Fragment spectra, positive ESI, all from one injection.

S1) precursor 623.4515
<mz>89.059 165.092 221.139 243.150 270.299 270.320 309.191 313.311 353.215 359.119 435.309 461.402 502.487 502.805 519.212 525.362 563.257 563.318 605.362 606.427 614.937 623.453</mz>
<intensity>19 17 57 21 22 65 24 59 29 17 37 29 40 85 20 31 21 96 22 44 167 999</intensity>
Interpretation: Mass differences fit NH3 to 606.427, C6H10O5 to 461.402. Small ions: 89.059 C4H9O2+. Eluted at 2.6 min.

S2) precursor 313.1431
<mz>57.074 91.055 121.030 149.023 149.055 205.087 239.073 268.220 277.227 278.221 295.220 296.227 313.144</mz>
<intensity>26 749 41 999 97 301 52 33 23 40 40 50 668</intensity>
<ann>"" "C7H7+" "" "C8H5O3+" "" "C12H13O3+" "" "" "" "" "" "" "precursor"</ann>
Interpretation: Tentative composition C19H21O4+. Possibly formed in the source. Confidence 0.75. Eluted at 0.8 min.

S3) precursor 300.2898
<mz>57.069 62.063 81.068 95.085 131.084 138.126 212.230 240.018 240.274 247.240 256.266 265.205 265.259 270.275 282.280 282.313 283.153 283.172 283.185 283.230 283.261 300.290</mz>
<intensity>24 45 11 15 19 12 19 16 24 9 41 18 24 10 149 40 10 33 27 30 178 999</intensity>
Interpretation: The ion is C18H38NO2+. Eluted at 2.3 min.

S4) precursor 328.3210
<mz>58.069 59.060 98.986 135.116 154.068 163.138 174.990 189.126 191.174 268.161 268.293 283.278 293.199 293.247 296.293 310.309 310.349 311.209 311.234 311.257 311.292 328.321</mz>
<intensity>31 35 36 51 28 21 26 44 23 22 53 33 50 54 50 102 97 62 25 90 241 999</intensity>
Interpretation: Tentative composition C20H42NO2+. Eluted at 1.6 min.

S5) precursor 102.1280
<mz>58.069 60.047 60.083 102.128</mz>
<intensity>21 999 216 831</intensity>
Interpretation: Tentative composition C6H16N+. Eluted at 0.9 min.

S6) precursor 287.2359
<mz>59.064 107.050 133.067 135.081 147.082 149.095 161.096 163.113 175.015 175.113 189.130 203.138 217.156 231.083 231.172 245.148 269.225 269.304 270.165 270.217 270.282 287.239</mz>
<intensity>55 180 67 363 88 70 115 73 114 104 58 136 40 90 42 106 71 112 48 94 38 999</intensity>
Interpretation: The ion is C20H31O+. Eluted at 2.1 min.

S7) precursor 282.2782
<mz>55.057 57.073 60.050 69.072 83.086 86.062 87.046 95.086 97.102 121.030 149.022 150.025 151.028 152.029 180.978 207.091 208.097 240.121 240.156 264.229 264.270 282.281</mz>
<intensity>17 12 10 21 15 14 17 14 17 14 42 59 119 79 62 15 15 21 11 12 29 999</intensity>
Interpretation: Tentative composition C18H36NO+. Another ion of the same compound would help confirm this. Eluted at 2.4 min.

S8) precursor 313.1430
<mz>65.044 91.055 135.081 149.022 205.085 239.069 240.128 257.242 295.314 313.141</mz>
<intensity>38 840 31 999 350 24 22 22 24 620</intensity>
<ann>"" "C7H7+" "" "C8H5O3+" "" "" "" "" "" "precursor"</ann>
Interpretation: Tentative composition C19H21O4+. Another ion of the same compound would help confirm this. Confidence 0.72. Eluted at 2.4 min.

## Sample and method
Source: Mus musculus
Strain: C57BL/6
Treatment: high-fat diet
Material: dorsal root ganglia
Time: 24 weeks of age
Project: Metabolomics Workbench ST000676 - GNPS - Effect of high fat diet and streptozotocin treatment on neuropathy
